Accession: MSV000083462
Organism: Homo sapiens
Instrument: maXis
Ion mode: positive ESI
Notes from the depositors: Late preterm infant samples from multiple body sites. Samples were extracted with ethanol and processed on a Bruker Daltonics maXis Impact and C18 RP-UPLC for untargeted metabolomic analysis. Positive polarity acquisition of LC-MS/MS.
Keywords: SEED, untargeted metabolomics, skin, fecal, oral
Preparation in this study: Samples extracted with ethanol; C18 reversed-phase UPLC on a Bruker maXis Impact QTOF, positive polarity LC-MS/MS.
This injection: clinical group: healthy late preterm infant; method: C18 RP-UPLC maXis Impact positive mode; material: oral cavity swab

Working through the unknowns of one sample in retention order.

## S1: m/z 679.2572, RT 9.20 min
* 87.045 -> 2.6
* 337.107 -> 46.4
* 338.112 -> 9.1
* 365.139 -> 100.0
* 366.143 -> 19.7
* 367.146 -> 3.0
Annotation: Formula candidates: C33H43O15+, score 0.28; C40H39O10+, score 0.10.

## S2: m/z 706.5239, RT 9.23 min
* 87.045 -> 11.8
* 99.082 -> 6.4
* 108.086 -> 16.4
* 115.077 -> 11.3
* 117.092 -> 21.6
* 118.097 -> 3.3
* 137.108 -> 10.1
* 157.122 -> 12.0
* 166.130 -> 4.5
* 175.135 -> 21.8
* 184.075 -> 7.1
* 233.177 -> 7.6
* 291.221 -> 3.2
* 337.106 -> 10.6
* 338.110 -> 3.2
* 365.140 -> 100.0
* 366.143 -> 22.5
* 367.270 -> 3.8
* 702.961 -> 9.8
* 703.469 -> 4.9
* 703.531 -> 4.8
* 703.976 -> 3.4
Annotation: By mass alone: 137.108 C8H13N2+, 115.077 C6H11O2+, 99.082 C6H11O+, 87.045 C4H7O2+.

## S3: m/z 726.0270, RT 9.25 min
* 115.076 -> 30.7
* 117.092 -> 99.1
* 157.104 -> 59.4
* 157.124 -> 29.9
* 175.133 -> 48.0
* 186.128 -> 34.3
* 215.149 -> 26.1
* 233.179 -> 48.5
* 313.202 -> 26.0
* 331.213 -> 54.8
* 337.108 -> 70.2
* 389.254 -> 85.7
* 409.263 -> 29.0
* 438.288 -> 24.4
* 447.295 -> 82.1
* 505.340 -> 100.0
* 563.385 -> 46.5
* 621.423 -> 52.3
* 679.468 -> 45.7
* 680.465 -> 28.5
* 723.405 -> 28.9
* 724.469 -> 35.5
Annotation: By mass alone: 117.092 C6H13O2+.

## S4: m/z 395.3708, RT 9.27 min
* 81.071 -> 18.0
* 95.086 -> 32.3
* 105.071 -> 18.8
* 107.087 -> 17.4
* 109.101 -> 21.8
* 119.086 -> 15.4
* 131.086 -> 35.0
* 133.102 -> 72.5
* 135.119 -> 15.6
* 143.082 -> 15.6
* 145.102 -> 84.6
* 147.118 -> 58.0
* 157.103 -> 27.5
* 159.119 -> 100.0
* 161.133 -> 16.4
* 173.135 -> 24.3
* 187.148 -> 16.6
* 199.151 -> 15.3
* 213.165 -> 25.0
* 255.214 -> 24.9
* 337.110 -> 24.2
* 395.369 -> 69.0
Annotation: Ion C29H47+, likely [M+H-2H2O]+ of C29H50O2; structure open. Class: Steroids and steroid derivatives. Confidence 0.89.
Fragment ions: 395.369 = C29H47+ (precursor); 213.165 = C16H21+; 187.148 = C14H19+; 161.133 = C12H17+; 145.102 = C11H13+; 133.102 = C10H13+; 131.086 = C10H11+; 119.086 = C9H11+; 109.101 = C8H13+; 107.087 = C8H11+; 105.071 = C8H9+; 95.086 = C7H11+; 81.071 = C6H9+

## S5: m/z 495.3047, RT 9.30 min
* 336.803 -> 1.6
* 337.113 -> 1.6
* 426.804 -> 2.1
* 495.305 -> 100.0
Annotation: Composition C29H45NaO3P+; not identified further. Another ion of the same compound would help confirm this.

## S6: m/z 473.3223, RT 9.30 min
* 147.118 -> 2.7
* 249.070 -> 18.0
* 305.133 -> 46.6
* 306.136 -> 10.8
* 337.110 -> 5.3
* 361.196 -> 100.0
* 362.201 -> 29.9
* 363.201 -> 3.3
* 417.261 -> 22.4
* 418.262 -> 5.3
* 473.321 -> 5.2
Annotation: Neutral losses: C4H8 to 417.261. Formula candidates: C24H45N2O7+, score 0.21.

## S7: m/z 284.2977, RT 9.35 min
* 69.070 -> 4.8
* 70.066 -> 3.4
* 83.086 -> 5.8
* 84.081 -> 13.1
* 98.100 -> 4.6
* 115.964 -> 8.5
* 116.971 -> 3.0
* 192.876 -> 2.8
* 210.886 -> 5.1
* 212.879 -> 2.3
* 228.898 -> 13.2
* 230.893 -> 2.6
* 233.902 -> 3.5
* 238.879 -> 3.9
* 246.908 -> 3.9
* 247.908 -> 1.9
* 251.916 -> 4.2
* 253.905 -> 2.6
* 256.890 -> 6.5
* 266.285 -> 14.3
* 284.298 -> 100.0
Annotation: Neutral losses: H2O to 266.285. By mass alone: 84.081 C5H10N+, 83.086 C6H11+, 70.066 C4H8N+, 69.070 C5H9+. Possible markers: 84.081 (lysine or pipecolate immonium), 70.066 (proline immonium).

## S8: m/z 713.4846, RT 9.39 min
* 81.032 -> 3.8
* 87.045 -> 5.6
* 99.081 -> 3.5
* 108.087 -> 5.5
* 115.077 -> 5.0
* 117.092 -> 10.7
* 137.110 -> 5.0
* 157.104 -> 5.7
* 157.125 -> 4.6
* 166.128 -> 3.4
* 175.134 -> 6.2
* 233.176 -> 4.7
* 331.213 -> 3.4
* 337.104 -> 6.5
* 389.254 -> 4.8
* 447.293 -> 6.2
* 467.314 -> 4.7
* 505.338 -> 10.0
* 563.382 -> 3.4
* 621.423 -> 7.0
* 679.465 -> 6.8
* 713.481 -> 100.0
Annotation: By mass alone: 115.077 C6H11O2+, 87.045 C4H7O2+.

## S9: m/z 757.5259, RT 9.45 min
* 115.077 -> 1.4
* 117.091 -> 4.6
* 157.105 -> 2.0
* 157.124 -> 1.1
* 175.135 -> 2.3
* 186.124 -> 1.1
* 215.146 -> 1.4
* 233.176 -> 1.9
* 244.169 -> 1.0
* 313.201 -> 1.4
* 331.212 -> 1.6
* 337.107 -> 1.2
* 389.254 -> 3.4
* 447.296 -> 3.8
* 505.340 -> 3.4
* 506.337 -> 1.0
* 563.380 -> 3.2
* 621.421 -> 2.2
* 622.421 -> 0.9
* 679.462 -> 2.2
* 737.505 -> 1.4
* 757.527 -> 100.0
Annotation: Tentative composition C42H75N2NaO6P+. Another ion of the same compound would help confirm this. Confidence 0.88.
Fragment ions: 757.527 = C42H75N2NaO6P+ (precursor); 244.169 = C16H22NO+; 186.124 = C11H17NNa+; 117.091 = C6H13O2+

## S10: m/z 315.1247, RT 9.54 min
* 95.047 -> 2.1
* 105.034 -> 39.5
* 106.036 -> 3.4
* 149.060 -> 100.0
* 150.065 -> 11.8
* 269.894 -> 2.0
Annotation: Likely Diethylene glycol dibenzoate, O=C(OCCOCCOC(=O)c1ccccc1)c1ccccc1 or a close isomer (C18H18O5, [M+H]+). Confidence 0.89.
Candidates for C18H18O5 [M+H]+, with the chance of each: Diethylene glycol dibenzoate, O=C(OCCOCCOC(=O)c1ccccc1)c1ccccc1: 42%; none of these: 58%
Fragment ions: 149.060 = C9H9O2+; 105.034 = C7H5O+

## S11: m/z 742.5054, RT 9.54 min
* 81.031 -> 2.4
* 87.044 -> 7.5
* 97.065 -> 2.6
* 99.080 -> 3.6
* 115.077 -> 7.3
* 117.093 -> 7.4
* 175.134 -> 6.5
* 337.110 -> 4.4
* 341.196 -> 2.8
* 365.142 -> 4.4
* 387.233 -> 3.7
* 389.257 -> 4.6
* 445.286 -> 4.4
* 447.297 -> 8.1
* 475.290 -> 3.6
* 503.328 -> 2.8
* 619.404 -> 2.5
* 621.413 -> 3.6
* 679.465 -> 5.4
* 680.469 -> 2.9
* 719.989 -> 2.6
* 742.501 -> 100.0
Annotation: By mass alone: 115.077 C6H11O2+, 87.044 C4H7O2+.

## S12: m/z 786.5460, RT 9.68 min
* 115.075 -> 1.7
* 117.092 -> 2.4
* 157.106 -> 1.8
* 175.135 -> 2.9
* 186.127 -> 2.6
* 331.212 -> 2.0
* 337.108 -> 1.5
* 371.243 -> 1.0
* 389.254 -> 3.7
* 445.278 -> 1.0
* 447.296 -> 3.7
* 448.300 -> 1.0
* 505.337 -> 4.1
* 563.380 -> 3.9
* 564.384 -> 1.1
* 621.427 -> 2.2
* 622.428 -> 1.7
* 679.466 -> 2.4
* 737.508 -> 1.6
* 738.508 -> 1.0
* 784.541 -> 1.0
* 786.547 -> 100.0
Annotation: A weak lead: PC O-36:6, C44H78NO7P, [M+Na]+. Another ion of the same compound would help confirm this. Confidence 0.64.
Fragment ions: 786.547 = C44H78NNaO7P+ (precursor); 117.092 = C6H13O2+; 115.075 = C6H11O2+

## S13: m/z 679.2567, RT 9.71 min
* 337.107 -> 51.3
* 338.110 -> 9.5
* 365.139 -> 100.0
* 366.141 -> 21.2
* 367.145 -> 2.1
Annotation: Formula candidates: C33H43O15+, score 0.28; C31H44NaO15+, score 0.10.

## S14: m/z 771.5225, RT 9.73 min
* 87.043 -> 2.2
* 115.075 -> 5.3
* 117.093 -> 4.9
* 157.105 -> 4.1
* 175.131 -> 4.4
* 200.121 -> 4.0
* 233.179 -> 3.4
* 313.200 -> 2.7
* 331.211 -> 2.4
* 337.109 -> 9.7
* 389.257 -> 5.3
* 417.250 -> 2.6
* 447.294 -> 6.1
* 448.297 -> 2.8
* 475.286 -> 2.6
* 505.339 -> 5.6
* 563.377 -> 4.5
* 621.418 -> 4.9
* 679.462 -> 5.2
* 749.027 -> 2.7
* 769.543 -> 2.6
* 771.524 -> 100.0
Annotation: By mass alone: 87.043 C4H7O2+.

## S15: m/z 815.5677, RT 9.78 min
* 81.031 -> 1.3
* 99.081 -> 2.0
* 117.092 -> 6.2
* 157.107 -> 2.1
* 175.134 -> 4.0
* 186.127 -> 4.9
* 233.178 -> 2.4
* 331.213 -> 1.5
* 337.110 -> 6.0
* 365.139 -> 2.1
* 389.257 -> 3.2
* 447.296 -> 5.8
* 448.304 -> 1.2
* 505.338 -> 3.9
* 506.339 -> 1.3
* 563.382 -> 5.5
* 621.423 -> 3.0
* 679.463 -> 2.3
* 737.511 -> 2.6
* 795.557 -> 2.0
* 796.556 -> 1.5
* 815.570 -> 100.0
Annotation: Neutral losses: HF to 795.557, C6H6 to 737.511.

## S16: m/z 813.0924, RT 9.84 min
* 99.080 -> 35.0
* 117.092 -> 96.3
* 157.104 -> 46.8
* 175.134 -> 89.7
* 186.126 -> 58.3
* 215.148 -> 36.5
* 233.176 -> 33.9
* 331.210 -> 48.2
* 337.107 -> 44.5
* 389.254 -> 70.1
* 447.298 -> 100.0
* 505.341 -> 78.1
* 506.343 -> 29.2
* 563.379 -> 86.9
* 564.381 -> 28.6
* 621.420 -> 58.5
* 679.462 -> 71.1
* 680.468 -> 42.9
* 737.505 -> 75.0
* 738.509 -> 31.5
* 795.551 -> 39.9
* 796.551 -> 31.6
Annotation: Not annotated.

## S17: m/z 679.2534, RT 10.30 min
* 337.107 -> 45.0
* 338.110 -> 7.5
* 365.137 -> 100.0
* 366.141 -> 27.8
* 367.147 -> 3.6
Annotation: Formula candidates: C40H39O10+, score 0.17.

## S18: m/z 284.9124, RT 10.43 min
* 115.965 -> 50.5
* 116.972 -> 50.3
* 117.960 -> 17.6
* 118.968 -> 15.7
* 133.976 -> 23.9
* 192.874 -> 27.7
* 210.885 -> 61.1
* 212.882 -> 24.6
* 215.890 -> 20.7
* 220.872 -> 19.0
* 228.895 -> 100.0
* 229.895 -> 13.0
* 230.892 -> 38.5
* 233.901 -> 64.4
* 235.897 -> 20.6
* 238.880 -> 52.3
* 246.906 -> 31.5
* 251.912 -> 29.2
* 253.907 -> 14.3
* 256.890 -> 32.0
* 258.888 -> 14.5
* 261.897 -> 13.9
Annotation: Likely inorganic or metal-containing ion. Confidence 0.80.

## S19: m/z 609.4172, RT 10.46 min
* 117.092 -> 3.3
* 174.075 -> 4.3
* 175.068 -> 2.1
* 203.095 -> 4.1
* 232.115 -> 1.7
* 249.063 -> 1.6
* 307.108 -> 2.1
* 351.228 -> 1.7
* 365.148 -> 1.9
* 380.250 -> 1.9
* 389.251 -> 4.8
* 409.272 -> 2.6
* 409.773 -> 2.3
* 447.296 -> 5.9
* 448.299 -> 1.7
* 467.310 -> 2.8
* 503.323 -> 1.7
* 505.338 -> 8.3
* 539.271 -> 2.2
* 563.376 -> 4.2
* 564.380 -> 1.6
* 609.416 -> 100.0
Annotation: Neutral losses: C2H6O to 563.376.

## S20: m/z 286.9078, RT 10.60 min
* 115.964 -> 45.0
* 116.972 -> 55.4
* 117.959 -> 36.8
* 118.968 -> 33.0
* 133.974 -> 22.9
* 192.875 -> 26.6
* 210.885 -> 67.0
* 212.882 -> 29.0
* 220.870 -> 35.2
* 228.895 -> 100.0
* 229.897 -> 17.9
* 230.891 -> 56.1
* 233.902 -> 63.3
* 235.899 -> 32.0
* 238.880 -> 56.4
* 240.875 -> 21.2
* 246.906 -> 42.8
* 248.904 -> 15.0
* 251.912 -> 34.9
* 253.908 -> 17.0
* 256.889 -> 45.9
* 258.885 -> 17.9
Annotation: Likely inorganic or metal-containing ion. Confidence 0.80.

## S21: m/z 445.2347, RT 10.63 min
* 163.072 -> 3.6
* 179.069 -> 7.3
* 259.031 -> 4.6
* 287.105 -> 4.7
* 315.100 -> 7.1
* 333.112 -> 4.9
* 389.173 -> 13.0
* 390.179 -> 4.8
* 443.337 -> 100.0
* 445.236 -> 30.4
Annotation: Tentative composition C20H39NaO7P+. Much of the strong signal is not assigned to this ion.

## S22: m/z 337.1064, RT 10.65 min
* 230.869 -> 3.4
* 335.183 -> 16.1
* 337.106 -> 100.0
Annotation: Tentative composition C20H17O5+. May be an in-source fragment.
